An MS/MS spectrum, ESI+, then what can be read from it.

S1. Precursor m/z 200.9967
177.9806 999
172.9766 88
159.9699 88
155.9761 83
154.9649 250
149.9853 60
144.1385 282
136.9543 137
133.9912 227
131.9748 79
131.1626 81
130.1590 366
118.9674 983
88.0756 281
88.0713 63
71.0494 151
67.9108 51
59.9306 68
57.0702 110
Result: Reads as inorganic or metal-containing ion. This scan alone may not settle the call. Estimated probability 0.78. Eluted at 7.0 min.

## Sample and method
Sample origin: Mus musculus
MS platform: Q Exactive
Material: gallbladder
Extract: 70% methanol
Title: BAAT knockout mouse metabolome
MassIVE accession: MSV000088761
